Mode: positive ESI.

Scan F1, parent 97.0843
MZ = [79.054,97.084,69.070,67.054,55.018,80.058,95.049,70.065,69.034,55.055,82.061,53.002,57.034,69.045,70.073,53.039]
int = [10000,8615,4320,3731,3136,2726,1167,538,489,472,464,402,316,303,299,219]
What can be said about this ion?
The ion is C6H10N+. The selected precursor is its M+1 isotope peak. Elutes at 602 s.

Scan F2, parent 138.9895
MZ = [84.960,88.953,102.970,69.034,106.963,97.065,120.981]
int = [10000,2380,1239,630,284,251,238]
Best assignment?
Likely calcium adduct ion: CaC5H7S+. Elutes at 96 s.

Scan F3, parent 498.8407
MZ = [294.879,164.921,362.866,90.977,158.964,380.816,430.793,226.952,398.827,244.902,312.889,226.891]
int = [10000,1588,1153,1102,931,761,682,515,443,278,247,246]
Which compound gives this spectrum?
Likely inorganic or metal-containing ion. Elutes at 111 s.

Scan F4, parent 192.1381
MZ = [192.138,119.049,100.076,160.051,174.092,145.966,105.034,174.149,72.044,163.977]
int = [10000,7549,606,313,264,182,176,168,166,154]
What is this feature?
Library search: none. Candidate ion formulas, none certain: C12H18NO+ (49% of fragment height). The first would be C12H17NO as [M+H]+. Assuming C12H18NO+: assigned ions: 119.049 C8H7O+, 100.076 C5H10NO+. Elutes at 471 s.

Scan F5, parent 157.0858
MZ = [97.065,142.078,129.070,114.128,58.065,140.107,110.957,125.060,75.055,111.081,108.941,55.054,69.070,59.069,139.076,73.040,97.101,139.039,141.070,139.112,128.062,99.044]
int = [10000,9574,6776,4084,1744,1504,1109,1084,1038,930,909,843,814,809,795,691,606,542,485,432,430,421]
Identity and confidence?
The ion is C8H13O3+. Another ion of the same compound would help confirm this. Elutes at 850 s.

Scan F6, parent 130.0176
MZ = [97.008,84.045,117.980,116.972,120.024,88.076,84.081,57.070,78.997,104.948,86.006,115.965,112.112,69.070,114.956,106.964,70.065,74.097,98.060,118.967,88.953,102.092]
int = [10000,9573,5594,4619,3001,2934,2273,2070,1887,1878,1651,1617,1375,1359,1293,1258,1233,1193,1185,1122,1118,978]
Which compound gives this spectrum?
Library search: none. Formula: undetermined. Elutes at 154 s.

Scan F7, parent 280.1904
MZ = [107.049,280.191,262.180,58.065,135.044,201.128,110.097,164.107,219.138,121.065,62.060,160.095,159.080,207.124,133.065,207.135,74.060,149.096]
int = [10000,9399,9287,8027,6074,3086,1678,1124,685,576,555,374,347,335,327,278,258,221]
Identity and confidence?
Likely Tramadol N-Oxide, COc1cccc(C2(O)CCCCC2C[N+](C)(C)[O-])c1 (C16H25NO3, [M+H]+). Likely class: Phenol ethers. Elutes at 768 s.
Peak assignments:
  58.065: C3H8N+ dimethyliminium
  62.060: C2H8NO+
  107.049: C7H7O+ from *c1cccc(OC)c1
  110.097: C7H12N+
  121.065: C8H9O+
  135.044: C8H7O2+
  164.107: C10H14NO+
  201.128: C14H17O+
  219.138: C14H19O2+ from *CC1CCCCC1(O)c1cccc(OC)c1
  262.180: C16H24NO2+
  280.191: precursor
Chance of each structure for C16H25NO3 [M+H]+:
  Tramadol N-Oxide, COc1cccc(C2(O)CCCCC2C[N+](C)(C)[O-])c1 0.79
  C[N+](C)([O-])CC(c1ccc(O)cc1)C1(O)CCCCC1 0.04
  other 0.17

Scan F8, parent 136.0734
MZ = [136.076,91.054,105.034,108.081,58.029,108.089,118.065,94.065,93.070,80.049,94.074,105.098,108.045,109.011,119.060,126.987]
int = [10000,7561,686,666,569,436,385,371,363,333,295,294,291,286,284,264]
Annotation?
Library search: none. Formula: undetermined. Fragments with one fitting formula: 58.029 C2H4NO+. Elutes at 682 s.

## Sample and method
MS platform: Q Exactive HF
Sample: extract: solid-phase extraction (HLB disk), acetonitrile/water 10:90; method: LC-HRMS Q Exactive HF, positive mode; setting: river, Luxembourg monitoring; material: river surface water
Project: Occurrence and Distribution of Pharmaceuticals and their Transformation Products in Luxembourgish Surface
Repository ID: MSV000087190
